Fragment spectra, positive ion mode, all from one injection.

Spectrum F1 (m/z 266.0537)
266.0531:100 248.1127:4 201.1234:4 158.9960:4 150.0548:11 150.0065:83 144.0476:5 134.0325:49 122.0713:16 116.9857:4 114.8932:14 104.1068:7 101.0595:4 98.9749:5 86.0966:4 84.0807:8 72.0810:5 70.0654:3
Tentatively Deoxycytidine, N=c1ccn(C2CC(O)C(CO)O2)c(O)n1 (C9H13N3O4, [M+K]+). Retention 18 s.
Peak formulas, by exact mass: 70.0654 C4H8N+ (loss of C5H5KN2O4); 72.0810 C4H10N+ (loss of C5H3KN2O4); 84.0807 C5H10N+ (loss of C4H3KN2O4); 86.0966 C5H12N+ (loss of C4HKN2O4); 101.0595 C5H9O2+ (loss of C4H4KN3O2); 116.9857 C4H2KN2+ (loss of C5H11NO4); 122.0713 C6H8N3+ (loss of C3H5KO4); 150.0065 C4H5KN3O+ (loss of C5H8O3); 150.0548 C8H8NO2+ (loss of CH5KN2O2); 158.9960 C6H4KN2O+ (loss of C3H9NO3); 266.0531 C9H13KN3O4+ precursor
Structure candidates for C9H13N3O4 [M+K]+, most likely first: 0.57 Deoxycytidine, N=c1ccn(C2CC(O)C(CO)O2)c(O)n1; 0.43 something else

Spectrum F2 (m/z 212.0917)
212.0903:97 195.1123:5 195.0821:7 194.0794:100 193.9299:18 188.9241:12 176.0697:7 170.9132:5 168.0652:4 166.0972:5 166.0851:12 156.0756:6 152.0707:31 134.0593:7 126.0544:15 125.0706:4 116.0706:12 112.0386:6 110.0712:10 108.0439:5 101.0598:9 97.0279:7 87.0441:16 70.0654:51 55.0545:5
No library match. No confident formula. Losses from the precursor: C2H4O2 to 152.0707. Fragments with one fitting formula: 166.0972 C8H12N3O+, 152.0707 C8H10NO2+, 116.0706 C5H10NO2+, 110.0712 C5H8N3+, 101.0598 C5H9O2+, 87.0441 C4H7O2+, 70.0654 C4H8N+. Commonly read as 70.0654 (proline immonium), though other structures fit. Retention 24 s.

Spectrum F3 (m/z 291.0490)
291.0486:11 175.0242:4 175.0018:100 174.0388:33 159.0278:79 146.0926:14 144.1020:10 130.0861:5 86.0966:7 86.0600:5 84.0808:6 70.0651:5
Tentatively Deoxyinosine, O=c1[nH]cnc2c1ncn2C1CC(O)C(CO)O1 (C10H12N4O4, [M+K]+). Retention 23 s.
Peak formulas, by exact mass: 70.0651 C4H8N+; 84.0808 C5H10N+; 86.0600 C4H8NO+; 174.0388 C4H6N4O4+•; 291.0486 C10H12KN4O4+ precursor
Structure candidates for C10H12N4O4 [M+K]+, most likely first: 0.61 Deoxyinosine, O=c1[nH]cnc2c1ncn2C1CC(O)C(CO)O1; 0.39 something else

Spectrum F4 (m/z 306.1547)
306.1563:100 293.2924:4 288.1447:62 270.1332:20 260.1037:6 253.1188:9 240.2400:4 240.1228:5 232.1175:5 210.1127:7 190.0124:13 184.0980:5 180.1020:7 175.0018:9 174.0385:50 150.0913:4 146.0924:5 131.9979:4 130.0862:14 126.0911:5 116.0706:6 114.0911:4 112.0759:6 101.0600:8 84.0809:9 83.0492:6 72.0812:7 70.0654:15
Tentative composition C13H24NO7+. Retention 21 s.
Peak formulas, by exact mass: 70.0654 C4H8N+; 72.0812 C4H10N+; 83.0492 C5H7O+; 84.0809 C5H10N+; 101.0600 C5H9O2+; 112.0759 C6H10NO+ (loss of C7H14O6); 114.0911 C6H12NO+ (loss of C7H12O6); 116.0706 C5H10NO2+ (loss of C8H14O5); 126.0911 C7H12NO+ (loss of C6H12O6); 130.0862 C6H12NO2+ (loss of C7H12O5); 150.0913 C9H12NO+ (loss of C4H12O6); 180.1020 C10H14NO2+ (loss of C3H10O5); 210.1127 C11H16NO3+ (loss of C2H8O4); 232.1175 C10H18NO5+ (loss of C3H6O2); 240.1228 C12H18NO4+ (loss of CH6O3); 270.1332 C13H20NO5+ (loss of 2 H2O); 288.1447 C13H22NO6+ (loss of H2O); 306.1563 C13H24NO7+ precursor

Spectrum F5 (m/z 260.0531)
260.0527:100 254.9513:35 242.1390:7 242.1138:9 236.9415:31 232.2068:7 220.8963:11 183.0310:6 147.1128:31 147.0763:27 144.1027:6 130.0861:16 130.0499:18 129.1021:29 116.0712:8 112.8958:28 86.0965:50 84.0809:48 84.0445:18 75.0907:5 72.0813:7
Tentative composition C8H15KNO6+. Another ion of the same compound would help confirm this. Retention 17 s.

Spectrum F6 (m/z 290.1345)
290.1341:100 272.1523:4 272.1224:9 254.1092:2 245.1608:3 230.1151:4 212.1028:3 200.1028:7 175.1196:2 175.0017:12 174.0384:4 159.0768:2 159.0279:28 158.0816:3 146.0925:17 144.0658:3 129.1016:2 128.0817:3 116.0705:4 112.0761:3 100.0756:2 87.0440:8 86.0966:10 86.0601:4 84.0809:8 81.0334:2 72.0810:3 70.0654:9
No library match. No confident formula. Losses from the precursor: C6H10O5 to 128.0817. Fragments with one fitting formula: 159.0768 C6H11N2O3+, 158.0816 C7H12NO3+, 146.0925 C5H12N3O2+, 144.0658 C6H10NO3+, 128.0817 C5H10N3O+, 116.0705 C5H10NO2+, 112.0761 C6H10NO+, 100.0756 C5H10NO+, 87.0440 C4H7O2+, 86.0966 C5H12N+, 86.0601 C4H8NO+, 84.0809 C5H10N+, 81.0334 C5H5O+, 72.0810 C4H10N+, 70.0654 C4H8N+. Commonly read as 86.0966 (leucine or isoleucine immonium), 84.0809 (lysine or pipecolate immonium), 70.0654 (proline immonium), though other structures fit. Retention 21 s.

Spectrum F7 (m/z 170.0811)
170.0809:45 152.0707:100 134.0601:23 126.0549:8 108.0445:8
[M+H]+ of C8H11NO3, probably pyridoxine, Cc1ncc(CO)c(CO)c1O. Class: Pyridines and derivatives. Retention 20 s.
Peak formulas, by exact mass: 108.0445 C6H6NO+ (loss of C2H6O2); 126.0549 C6H8NO2+ (loss of C2H4O); 134.0601 C8H8NO+ (loss of 2 H2O); 152.0707 C8H10NO2+ (loss of H2O); 170.0809 C8H12NO3+ precursor
Structure candidates for C8H11NO3 [M+H]+, most likely first: 0.80 pyridoxine, Cc1ncc(CO)c(CO)c1O; 0.20 something else

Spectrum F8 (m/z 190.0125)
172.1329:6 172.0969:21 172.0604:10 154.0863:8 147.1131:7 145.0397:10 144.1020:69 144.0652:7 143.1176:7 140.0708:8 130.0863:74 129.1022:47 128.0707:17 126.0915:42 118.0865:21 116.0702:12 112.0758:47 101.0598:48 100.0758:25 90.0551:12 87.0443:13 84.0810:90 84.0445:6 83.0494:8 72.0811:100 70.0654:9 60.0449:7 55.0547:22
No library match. No confident formula. Retention 21 s.

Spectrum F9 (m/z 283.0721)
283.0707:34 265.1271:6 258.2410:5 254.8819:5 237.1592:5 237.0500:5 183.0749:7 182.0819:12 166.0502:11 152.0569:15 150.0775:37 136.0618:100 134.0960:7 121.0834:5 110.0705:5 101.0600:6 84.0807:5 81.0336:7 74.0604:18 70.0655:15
Ion C10H16N2NaO4S+, likely [M+Na]+ of C10H16N2O4S; structure open. Another ion of the same compound would help confirm this. Retention 27 s.
Peak formulas, by exact mass: 70.0655 C4H8N+; 74.0604 C3H8NO+; 81.0336 C5H5O+; 84.0807 C5H10N+ (loss of C5H6NNaO4S); 101.0600 C5H9O2+ (loss of C5H7N2NaO2S); 134.0960 C9H12N+ (loss of CH4NNaO4S); 166.0502 C8H8NO3+ (loss of C2H8NNaOS); 182.0819 C9H12NO3+ (loss of CH4NNaOS); 183.0749 C6H12N2NaO3+ (loss of C4H4OS); 283.0707 C10H16N2NaO4S+ precursor

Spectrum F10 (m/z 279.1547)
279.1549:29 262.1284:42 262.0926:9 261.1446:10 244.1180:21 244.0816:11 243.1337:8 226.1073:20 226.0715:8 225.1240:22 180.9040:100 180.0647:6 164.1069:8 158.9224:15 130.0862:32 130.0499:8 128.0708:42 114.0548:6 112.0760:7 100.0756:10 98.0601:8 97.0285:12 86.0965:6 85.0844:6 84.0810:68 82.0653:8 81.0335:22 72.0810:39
Ion C11H23N2O6+, likely [M+H]+ of C11H22N2O6; structure open. Retention 19 s.
Peak formulas, by exact mass: 72.0810 C4H10N+; 81.0335 C5H5O+ (loss of C6H18N2O5); 82.0653 C5H8N+ (loss of C6H15NO6); 84.0810 C5H10N+ (loss of C6H13NO6); 86.0965 C5H12N+ (loss of C6H11NO6); 97.0285 C5H5O2+ (loss of C6H18N2O4); 98.0601 C5H8NO+ (loss of C6H15NO5); 100.0756 C5H10NO+ (loss of C6H13NO5); 112.0760 C6H10NO+ (loss of C5H13NO5); 114.0548 C5H8NO2+ (loss of C6H15NO4); 128.0708 C6H10NO2+ (loss of C5H13NO4); 130.0499 C5H8NO3+ (loss of C6H15NO3); 130.0862 C6H12NO2+ (loss of C5H11NO4); 164.1069 C10H14NO+ (loss of CH9NO5); 180.0647 C9H10NO3+ (loss of C2H13NO3); 225.1240 C11H17N2O3+ (loss of 3 H2O); 226.1073 C11H16NO4+ (loss of 2 H2O + NH3); 243.1337 C11H19N2O4+ (loss of 2 H2O); 244.1180 C11H18NO5+ (loss of H2O + NH3); 261.1446 C11H21N2O5+ (loss of H2O); 262.1284 C11H20NO6+ (loss of NH3); 279.1549 C11H23N2O6+ precursor
Structure candidates for C11H22N2O6 [M+H]+, most likely first: 0.40 NC(CCCCNCC(=O)C(O)C(O)CO)C(=O)O; 0.60 something else

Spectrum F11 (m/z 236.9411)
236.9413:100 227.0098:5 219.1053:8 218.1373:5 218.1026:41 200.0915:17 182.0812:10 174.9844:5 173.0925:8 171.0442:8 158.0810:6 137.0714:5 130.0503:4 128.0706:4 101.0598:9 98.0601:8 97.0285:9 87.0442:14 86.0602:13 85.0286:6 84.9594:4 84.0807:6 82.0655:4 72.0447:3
Likely inorganic or metal-containing ion. A better scan would help confirm this. Retention 20 s.

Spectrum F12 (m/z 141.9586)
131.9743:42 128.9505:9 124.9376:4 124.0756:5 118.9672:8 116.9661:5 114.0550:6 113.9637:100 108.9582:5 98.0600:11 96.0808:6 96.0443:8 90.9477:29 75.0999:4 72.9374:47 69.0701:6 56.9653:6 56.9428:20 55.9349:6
Likely inorganic or metal-containing ion. Retention 26 s.

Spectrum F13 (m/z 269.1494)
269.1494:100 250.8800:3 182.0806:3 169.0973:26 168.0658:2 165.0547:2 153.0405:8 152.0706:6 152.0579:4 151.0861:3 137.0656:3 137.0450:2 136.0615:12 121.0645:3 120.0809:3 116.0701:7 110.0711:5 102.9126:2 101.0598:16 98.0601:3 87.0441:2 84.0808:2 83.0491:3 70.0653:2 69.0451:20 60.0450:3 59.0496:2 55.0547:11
Tentative composition C13H21N2O4+. A better scan would help confirm this. Retention 28 s.
Peak formulas, by exact mass: 55.0547 C4H7+; 59.0496 C3H7O+; 60.0450 C2H6NO+; 69.0451 C3H5N2+; 70.0653 C4H8N+ (loss of C9H13NO4); 83.0491 C5H7O+ (loss of C8H14N2O3); 84.0808 C5H10N+ (loss of C8H11NO4); 87.0441 C4H7O2+ (loss of C9H14N2O2); 98.0601 C5H8NO+ (loss of C8H13NO3); 101.0598 C5H9O2+ (loss of C8H12N2O2); 116.0701 C5H10NO2+ (loss of C8H11NO2); 120.0809 C8H10N+ (loss of C5H11NO4); 121.0645 C8H9O+ (loss of C5H12N2O3); 151.0861 C8H11N2O+ (loss of C5H10O3); 152.0579 C7H8N2O2+•; 152.0706 C8H10NO2+ (loss of C5H11NO2); 165.0547 C9H9O3+ (loss of C4H12N2O); 168.0658 C8H10NO3+ (loss of C5H11NO); 169.0973 C8H13N2O2+ (loss of C5H8O2); 182.0806 C9H12NO3+ (loss of C4H9NO); 269.1494 C13H21N2O4+ precursor

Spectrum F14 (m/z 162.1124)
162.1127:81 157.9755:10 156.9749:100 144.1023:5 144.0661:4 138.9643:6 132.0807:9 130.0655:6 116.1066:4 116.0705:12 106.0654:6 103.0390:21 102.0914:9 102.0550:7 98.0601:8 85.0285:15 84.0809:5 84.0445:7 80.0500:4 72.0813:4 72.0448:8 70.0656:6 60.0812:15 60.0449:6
Composition C7H16NO3+; not identified further. Retention 21 s.

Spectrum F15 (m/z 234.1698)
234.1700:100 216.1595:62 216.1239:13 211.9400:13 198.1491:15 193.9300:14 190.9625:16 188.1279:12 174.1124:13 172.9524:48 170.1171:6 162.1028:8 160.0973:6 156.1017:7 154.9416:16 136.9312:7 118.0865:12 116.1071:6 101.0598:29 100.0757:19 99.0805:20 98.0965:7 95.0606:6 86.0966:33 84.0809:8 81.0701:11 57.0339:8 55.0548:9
Ion C11H24NO4+, likely [M+H]+ of C11H23NO4; structure open. Retention 26 s.
Peak formulas, by exact mass: 55.0548 C4H7+ (loss of C7H17NO4); 57.0339 C3H5O+ (loss of C8H19NO3); 81.0701 C6H9+ (loss of C5H15NO4); 84.0809 C5H10N+ (loss of C6H14O4); 86.0966 C5H12N+ (loss of C6H12O4); 98.0965 C6H12N+ (loss of C5H12O4); 99.0805 C6H11O+ (loss of C5H13NO3); 100.0757 C5H10NO+ (loss of C6H14O3); 101.0598 C5H9O2+ (loss of C6H15NO2); 116.1071 C6H14NO+ (loss of C5H10O3); 118.0865 C5H12NO2+ (loss of C6H12O2); 156.1017 C8H14NO2+ (loss of C3H10O2); 160.0973 C7H14NO3+ (loss of C4H10O); 170.1171 C9H16NO2+ (loss of C2H8O2); 174.1124 C8H16NO3+ (loss of C3H8O); 188.1279 C9H18NO3+ (loss of C2H6O); 198.1491 C11H20NO2+ (loss of 2 H2O); 216.1595 C11H22NO3+ (loss of H2O); 234.1700 C11H24NO4+ precursor

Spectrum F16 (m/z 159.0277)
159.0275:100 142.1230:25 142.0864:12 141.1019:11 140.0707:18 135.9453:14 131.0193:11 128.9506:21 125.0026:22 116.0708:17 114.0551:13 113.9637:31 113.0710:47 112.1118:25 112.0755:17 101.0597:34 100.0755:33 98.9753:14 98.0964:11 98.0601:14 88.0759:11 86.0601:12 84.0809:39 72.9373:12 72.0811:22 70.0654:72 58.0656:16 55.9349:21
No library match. No confident formula. Retention 25 s.

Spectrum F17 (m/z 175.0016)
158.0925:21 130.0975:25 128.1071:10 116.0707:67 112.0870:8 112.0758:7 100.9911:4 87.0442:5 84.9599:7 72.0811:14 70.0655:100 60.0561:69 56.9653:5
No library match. No confident formula. Retention 20 s.

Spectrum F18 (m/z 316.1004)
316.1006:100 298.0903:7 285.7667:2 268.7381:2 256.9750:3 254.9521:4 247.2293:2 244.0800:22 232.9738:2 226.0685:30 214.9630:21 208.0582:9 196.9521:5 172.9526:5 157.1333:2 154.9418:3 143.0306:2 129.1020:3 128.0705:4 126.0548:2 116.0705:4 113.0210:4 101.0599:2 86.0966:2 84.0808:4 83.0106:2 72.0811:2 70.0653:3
Tentatively N-Acetylmuramic Acid, CC(=O)NC1C(O)OC(CO)C(O)C1OC(C)C(=O)O (C11H19NO8, [M+Na]+). Retention 23 s.
Peak formulas, by exact mass: 70.0653 C4H8N+; 72.0811 C4H10N+; 83.0106 C2H4NaO2+; 84.0808 C5H10N+; 86.0966 C5H12N+; 101.0599 C5H9O2+; 113.0210 C3H6NaO3+; 116.0705 C5H10NO2+; 126.0548 C6H8NO2+ (loss of C5H11NaO6); 128.0705 C6H10NO2+ (loss of C5H9NaO6); 143.0306 C4H8NaO4+ (loss of C7H11NO4); 208.0582 C8H11NNaO4+ (loss of C3H8O4); 226.0685 C8H13NNaO5+ (loss of C3H6O3); 244.0800 C8H15NNaO6+ (loss of C3H4O2); 298.0903 C11H17NNaO7+ (loss of H2O); 316.1006 C11H19NNaO8+ precursor
Structure candidates for C11H19NO8 [M+Na]+, most likely first: 0.76 N-Acetylmuramic Acid, CC(=O)NC1C(O)OC(CO)C(O)C1OC(C)C(=O)O; 0.04 CC(=O)NC1C(O)OC(CO)C(O)C1OCCC(=O)O; 0.03 CC(=O)NC(C=O)C(OCCC(=O)O)C(O)C(O)CO; 0.17 something else

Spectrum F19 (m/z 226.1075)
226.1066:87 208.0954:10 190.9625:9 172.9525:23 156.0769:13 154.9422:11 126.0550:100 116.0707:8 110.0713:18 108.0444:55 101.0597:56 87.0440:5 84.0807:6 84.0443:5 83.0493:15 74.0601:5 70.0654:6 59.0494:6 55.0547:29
Ion C11H16NO4+, likely [M+H]+ of C11H15NO4; structure open. Retention 24 s.
Peak formulas, by exact mass: 55.0547 C4H7+ (loss of C7H9NO4); 59.0494 C3H7O+ (loss of C8H9NO3); 70.0654 C4H8N+ (loss of C7H8O4); 74.0601 C3H8NO+ (loss of C8H8O3); 83.0493 C5H7O+ (loss of C6H9NO3); 84.0443 C4H6NO+ (loss of C7H10O3); 84.0807 C5H10N+ (loss of C6H6O4); 87.0440 C4H7O2+ (loss of C7H9NO2); 101.0597 C5H9O2+ (loss of C6H7NO2); 108.0444 C6H6NO+ (loss of C5H10O3); 116.0707 C5H10NO2+ (loss of C6H6O2); 126.0550 C6H8NO2+ (loss of C5H8O2); 226.1066 C11H16NO4+ precursor

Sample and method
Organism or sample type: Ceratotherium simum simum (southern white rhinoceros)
Mass spectrometer: Q Exactive
Extract: methanol-water (1:1)
Sex: female
Material: feces
Latitude and longitude as deposited: 32.88 N, 117.23 W
Method: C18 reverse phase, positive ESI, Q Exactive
Setting: zoo
Health: healthy
Project: SD Zoo - Rhino fecal samples 2019
Keywords: Rhino, fecal
